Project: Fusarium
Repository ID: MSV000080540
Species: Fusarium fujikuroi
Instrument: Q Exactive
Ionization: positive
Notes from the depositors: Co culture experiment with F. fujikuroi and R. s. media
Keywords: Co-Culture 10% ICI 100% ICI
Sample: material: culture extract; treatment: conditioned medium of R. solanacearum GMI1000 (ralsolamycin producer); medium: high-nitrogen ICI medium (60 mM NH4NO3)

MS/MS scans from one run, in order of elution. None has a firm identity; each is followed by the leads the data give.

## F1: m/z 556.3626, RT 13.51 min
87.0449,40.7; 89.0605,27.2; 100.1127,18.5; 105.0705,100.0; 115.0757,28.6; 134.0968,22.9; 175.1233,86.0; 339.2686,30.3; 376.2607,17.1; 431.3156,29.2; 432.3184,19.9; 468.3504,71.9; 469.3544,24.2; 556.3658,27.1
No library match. Formula: undetermined. By mass alone: 134.0968 C9H12N+, 115.0757 C6H11O2+, 105.0705 C8H9+, 100.1127 C6H14N+, 89.0605 C4H9O2+, 87.0449 C4H7O2+. Possible markers: 89.0605 (polyethylene glycol unit).

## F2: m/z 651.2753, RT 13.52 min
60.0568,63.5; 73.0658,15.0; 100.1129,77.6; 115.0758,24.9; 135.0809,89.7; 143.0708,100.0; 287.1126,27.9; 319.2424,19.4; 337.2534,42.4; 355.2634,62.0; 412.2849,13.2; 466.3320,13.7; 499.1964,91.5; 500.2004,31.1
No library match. Ranked ion formulas (unconfirmed): C31H43N2O13+ (90% of fragment height). By mass alone: 135.0809 C9H11O+, 115.0758 C6H11O2+, 100.1129 C6H14N+.

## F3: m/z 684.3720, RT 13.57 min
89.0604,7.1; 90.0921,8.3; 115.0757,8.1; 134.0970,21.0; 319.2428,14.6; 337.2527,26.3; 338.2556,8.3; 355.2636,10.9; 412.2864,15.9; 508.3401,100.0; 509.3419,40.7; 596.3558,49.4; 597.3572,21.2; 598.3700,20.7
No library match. Formula: undetermined. Mass differences fit C6H8O6 to 508.3401. By mass alone: 134.0970 C9H12N+, 115.0757 C6H11O2+, 90.0921 C4H12NO+, 89.0604 C4H9O2+.

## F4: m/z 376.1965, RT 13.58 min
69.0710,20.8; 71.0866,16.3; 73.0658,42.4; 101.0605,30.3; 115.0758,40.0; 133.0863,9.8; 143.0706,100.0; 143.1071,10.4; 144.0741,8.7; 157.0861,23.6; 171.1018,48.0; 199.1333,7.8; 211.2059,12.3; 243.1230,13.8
Tentative composition C17H30NO8+.
Peak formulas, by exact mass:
- 69.0710 C5H9+
- 71.0866 C5H11+
- 73.0658 C4H9O+
- 101.0605 C5H9O2+
- 115.0758 C6H11O2+
- 133.0863 C6H13O3+
- 143.1071 C8H15O2+
- 157.0861 C8H13O3+
- 171.1018 C9H15O3+
- 199.1333 C11H19O3+
- 211.2059 C14H27O+
- 243.1230 C12H19O5+

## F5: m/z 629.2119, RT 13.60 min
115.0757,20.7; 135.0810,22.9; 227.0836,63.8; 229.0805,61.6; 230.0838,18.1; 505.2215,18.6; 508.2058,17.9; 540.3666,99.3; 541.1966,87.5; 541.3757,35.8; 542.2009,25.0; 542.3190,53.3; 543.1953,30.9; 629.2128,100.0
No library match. Formula: undetermined. By mass alone: 135.0810 C9H11O+, 115.0757 C6H11O2+.

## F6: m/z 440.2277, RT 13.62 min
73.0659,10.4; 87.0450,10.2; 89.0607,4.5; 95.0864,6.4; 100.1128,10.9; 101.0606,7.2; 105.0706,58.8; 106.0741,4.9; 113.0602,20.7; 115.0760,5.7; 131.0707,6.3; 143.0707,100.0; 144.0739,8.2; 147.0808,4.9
Tentative composition C22H34NO8+.
Peak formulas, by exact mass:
- 73.0659 C4H9O+
- 87.0450 C4H7O2+
- 89.0607 C4H9O2+
- 95.0864 C7H11+
- 101.0606 C5H9O2+
- 105.0706 C8H9+
- 113.0602 C6H9O2+
- 115.0760 C6H11O2+
- 131.0707 C6H11O3+
- 147.0808 C10H11O+

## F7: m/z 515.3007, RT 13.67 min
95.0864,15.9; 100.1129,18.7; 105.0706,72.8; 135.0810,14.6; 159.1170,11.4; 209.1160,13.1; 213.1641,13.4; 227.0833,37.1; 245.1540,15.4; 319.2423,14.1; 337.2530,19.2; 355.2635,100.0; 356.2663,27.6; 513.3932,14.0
Tentative composition C30H43O7+.
Peak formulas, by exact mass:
- 95.0864 C7H11+
- 105.0706 C8H9+
- 135.0810 C9H11O+
- 159.1170 C12H15+
- 213.1641 C16H21+
- 245.1540 C16H21O2+
- 319.2423 C24H31+
- 337.2530 C24H33O+
- 355.2635 C24H35O2+

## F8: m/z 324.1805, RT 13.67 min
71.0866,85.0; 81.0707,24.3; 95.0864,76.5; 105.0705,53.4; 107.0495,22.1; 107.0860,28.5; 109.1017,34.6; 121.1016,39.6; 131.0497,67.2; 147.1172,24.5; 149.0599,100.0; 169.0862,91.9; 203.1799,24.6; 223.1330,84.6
Tentative composition C17H26NO5+.
Peak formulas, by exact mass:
- 71.0866 C5H11+
- 81.0707 C6H9+
- 95.0864 C7H11+
- 105.0705 C8H9+
- 107.0495 C7H7O+
- 107.0860 C8H11+
- 109.1017 C8H13+
- 121.1016 C9H13+
- 131.0497 C9H7O+
- 147.1172 C11H15+
- 149.0599 C9H9O2+
- 169.0862 C9H13O3+
- 203.1799 C15H23+
- 223.1330 C13H19O3+

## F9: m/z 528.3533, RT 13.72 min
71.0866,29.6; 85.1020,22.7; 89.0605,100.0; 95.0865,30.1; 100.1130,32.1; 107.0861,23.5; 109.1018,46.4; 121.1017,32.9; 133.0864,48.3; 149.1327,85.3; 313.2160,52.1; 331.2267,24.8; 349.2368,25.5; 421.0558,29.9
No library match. Formula: undetermined. By mass alone: 149.1327 C11H17+, 133.0864 C6H13O3+, 121.1017 C9H13+, 109.1018 C8H13+, 107.0861 C8H11+, 100.1130 C6H14N+, 95.0865 C7H11+, 89.0605 C4H9O2+, 85.1020 C6H13+. Possible markers: 133.0864 (polyethylene glycol unit), 89.0605 (polyethylene glycol unit).

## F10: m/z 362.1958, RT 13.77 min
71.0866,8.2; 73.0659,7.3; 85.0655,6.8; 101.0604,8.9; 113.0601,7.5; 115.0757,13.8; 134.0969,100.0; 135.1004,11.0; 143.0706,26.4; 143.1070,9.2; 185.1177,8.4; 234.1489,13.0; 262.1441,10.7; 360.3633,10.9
Tentative composition C20H28NO5+.
Peak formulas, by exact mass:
- 71.0866 C5H11+
- 73.0659 C4H9O+
- 85.0655 C5H9O+
- 101.0604 C5H9O2+
- 113.0601 C6H9O2+
- 115.0757 C6H11O2+
- 134.0969 C9H12N+
- 143.1070 C8H15O2+
- 185.1177 C10H17O3+
- 234.1489 C14H20NO2+
- 262.1441 C15H20NO3+

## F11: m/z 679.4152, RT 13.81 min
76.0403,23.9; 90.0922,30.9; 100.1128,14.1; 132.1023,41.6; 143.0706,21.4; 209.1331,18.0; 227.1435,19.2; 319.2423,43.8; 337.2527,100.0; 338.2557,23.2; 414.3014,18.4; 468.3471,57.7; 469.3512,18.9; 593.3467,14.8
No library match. Ranked ion formulas (unconfirmed): C36H59N2O10+ (100% of fragment height). By mass alone: 132.1023 C6H14NO2+, 100.1128 C6H14N+, 90.0922 C4H12NO+, 76.0403 C2H6NO2+.

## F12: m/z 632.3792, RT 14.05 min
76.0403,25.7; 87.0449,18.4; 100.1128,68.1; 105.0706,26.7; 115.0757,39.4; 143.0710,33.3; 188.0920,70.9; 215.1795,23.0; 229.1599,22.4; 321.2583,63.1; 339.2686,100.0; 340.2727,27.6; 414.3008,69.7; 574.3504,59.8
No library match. Ranked ion formulas (unconfirmed): C35H54NO9+ (92% of fragment height). Assuming C35H54NO9+: fragments: 414.3008 C26H40NO3+, 339.2686 C24H35O+, 321.2583 C24H33+, 229.1599 C16H21O+, 215.1795 C16H23+, 188.0920 C8H14NO4+, 115.0757 C6H11O2+, 105.0706 C8H9+, 87.0449 C4H7O2+.

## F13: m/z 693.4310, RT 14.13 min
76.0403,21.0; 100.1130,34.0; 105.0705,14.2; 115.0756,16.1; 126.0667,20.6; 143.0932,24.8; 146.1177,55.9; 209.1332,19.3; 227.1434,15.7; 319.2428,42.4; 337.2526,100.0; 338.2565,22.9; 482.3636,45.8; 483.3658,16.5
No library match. Formula: undetermined. By mass alone: 143.0932 C5H11N4O+, 126.0667 C5H8N3O+, 115.0756 C6H11O2+, 105.0705 C8H9+, 100.1130 C6H14N+.

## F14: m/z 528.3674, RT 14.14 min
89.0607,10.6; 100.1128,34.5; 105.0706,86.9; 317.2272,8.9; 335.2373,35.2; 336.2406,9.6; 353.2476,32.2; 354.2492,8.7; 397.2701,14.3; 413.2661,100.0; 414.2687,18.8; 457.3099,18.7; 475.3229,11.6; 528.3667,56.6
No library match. Formula: undetermined. By mass alone: 105.0706 C8H9+, 100.1128 C6H14N+, 89.0607 C4H9O2+.

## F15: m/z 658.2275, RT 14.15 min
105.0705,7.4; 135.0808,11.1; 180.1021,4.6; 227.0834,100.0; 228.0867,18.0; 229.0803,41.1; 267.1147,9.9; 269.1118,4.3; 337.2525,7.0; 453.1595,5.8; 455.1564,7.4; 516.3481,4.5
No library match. Formula: undetermined. By mass alone: 135.0808 C9H11O+, 105.0705 C8H9+.

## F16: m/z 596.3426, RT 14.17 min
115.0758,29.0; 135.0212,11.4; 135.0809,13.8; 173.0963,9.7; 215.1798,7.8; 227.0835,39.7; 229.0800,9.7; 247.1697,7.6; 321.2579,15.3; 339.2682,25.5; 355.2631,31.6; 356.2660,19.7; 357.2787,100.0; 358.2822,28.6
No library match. Formula: undetermined. By mass alone: 135.0809 C9H11O+, 115.0758 C6H11O2+.

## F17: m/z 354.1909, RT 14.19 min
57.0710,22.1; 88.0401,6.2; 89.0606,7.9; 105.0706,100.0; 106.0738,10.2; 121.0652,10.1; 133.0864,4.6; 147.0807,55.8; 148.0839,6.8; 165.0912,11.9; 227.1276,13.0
Tentative composition C18H28NO6+.
Peak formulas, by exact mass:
- 57.0710 C4H9+
- 88.0401 C3H6NO2+
- 89.0606 C4H9O2+
- 105.0706 C8H9+
- 121.0652 C8H9O+
- 133.0864 C6H13O3+
- 147.0807 C10H11O+
- 165.0912 C10H13O2+

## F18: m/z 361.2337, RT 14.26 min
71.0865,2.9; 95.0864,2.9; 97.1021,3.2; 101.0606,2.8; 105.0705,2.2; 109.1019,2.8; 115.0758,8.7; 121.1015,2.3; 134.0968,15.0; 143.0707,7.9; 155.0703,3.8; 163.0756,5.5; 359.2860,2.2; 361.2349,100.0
Tentative composition C20H34NaO4+. This spectrum alone may not be enough to confirm it.
Peak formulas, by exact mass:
- 71.0865 C5H11+
- 95.0864 C7H11+
- 97.1021 C7H13+
- 101.0606 C5H9O2+
- 105.0705 C8H9+
- 109.1019 C8H13+
- 115.0758 C6H11O2+
- 121.1015 C9H13+
- 155.0703 C8H11O3+
- 163.0756 C10H11O2+
- 361.2349 C20H34NaO4+ (precursor)

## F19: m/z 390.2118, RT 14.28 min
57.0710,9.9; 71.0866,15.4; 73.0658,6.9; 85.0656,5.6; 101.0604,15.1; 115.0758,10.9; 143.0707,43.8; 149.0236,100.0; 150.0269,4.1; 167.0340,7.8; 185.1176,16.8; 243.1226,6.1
Ion C18H32NO8+, likely [M+NH4]+ of C18H28O8; structure open.
Peak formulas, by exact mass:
- 57.0710 C4H9+
- 71.0866 C5H11+
- 73.0658 C4H9O+
- 85.0656 C5H9O+
- 101.0604 C5H9O2+
- 115.0758 C6H11O2+
- 149.0236 C8H5O3+
- 167.0340 C8H7O4+
- 185.1176 C10H17O3+
- 243.1226 C12H19O5+

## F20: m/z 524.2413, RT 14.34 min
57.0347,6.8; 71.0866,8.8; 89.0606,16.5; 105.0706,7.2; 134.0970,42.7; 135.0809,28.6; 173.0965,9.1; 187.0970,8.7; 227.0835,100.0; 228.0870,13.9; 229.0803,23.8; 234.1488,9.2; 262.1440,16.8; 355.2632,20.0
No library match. Ranked ion formulas (unconfirmed): C26H39NO8P+ (89% of fragment height). By mass alone: 135.0809 C9H11O+, 134.0970 C9H12N+, 105.0706 C8H9+, 89.0606 C4H9O2+. Possible markers: 89.0606 (polyethylene glycol unit).

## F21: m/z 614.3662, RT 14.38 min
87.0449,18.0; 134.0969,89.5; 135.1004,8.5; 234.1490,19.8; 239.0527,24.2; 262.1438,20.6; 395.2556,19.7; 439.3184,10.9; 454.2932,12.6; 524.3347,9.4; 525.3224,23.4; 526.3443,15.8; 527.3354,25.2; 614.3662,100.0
Ion C33H53NNaO8+, likely [M+Na]+ of C33H53NO8; structure open. Another ion of the same compound would help confirm this.
Peak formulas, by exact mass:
- 87.0449 C4H7O2+
- 134.0969 C9H12N+
- 234.1490 C14H20NO2+
- 239.0527 C9H12NaO6+
- 262.1438 C15H20NO3+
- 395.2556 C24H36NaO3+
- 439.3184 C27H44NaO3+
- 454.2932 C26H41NNaO4+
- 524.3347 C30H47NNaO5+ (C3H6O3 lost)
- 527.3354 C30H48NaO6+ (C3H5NO2 lost)
- 614.3662 C33H53NNaO8+ (precursor)

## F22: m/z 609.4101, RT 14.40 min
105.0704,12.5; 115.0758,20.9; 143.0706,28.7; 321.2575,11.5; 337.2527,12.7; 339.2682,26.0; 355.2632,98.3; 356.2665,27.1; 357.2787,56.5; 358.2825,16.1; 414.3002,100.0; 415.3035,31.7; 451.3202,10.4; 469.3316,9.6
Tentative composition C33H57N2O8+. Another ion of the same compound would help confirm this.
Peak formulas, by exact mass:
- 105.0704 C8H9+
- 115.0758 C6H11O2+
- 321.2575 C24H33+
- 339.2682 C24H35O+
- 355.2632 C24H35O2+
- 357.2787 C24H37O2+
- 414.3002 C26H40NO3+
- 451.3202 C25H43N2O5+
- 469.3316 C30H45O4+

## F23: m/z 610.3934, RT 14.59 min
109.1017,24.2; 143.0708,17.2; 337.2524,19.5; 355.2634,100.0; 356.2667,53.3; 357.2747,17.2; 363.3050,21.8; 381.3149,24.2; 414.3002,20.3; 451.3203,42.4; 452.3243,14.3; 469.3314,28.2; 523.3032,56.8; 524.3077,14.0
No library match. Formula: undetermined. By mass alone: 109.1017 C8H13+.

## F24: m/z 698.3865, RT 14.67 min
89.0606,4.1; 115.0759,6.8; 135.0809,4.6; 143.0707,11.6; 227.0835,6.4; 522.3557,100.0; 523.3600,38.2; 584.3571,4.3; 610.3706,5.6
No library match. Formula: undetermined. Mass differences fit C6H8O6 to 522.3557. By mass alone: 115.0759 C6H11O2+.

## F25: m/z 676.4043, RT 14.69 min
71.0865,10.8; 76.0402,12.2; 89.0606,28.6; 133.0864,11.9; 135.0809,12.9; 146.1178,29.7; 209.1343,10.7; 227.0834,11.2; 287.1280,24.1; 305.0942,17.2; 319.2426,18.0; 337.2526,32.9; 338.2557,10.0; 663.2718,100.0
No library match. Formula: undetermined. By mass alone: 146.1178 C7H16NO2+, 135.0809 C9H11O+, 133.0864 C6H13O3+, 89.0606 C4H9O2+, 76.0402 C2H6NO2+, 71.0865 C5H11+. Possible markers: 89.0606 (polyethylene glycol unit).

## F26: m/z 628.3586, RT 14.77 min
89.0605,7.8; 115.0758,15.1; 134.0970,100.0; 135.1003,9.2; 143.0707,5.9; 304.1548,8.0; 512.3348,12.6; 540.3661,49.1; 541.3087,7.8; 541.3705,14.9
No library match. Ranked ion formulas (unconfirmed): C34H50N3O8+ (83% of fragment height). By mass alone: 134.0970 C9H12N+, 115.0758 C6H11O2+, 89.0605 C4H9O2+.

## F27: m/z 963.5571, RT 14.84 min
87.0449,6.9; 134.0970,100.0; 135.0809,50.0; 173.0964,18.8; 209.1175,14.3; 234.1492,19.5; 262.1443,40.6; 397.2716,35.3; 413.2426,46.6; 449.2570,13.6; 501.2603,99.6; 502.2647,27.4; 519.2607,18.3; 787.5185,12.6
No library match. Formula: undetermined. By mass alone: 135.0809 C9H11O+, 134.0970 C9H12N+, 87.0449 C4H7O2+.

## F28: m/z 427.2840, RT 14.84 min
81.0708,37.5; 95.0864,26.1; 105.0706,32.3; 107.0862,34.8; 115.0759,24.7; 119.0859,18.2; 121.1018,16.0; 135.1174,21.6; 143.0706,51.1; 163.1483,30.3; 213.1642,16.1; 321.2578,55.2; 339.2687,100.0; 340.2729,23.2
Tentative composition C27H39O4+.
Peak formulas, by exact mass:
- 81.0708 C6H9+
- 95.0864 C7H11+
- 105.0706 C8H9+
- 107.0862 C8H11+
- 115.0759 C6H11O2+
- 119.0859 C9H11+
- 121.1018 C9H13+
- 135.1174 C10H15+
- 163.1483 C12H19+
- 213.1642 C16H21+
- 321.2578 C24H33+
- 339.2687 C24H35O+ (C3H4O3 lost)

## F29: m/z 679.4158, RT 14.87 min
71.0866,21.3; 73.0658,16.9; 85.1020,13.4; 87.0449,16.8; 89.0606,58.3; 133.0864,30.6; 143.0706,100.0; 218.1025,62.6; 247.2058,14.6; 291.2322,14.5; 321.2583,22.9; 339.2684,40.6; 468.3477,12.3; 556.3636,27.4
Tentative composition C36H59N2O10+.
Peak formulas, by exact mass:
- 71.0866 C5H11+
- 73.0658 C4H9O+
- 85.1020 C6H13+
- 87.0449 C4H7O2+
- 218.1025 C9H16NO5+
- 247.2058 C17H27O+
- 291.2322 C19H31O2+
- 321.2583 C24H33+
- 339.2684 C24H35O+
- 468.3477 C30H46NO3+
- 556.3636 C33H50NO6+
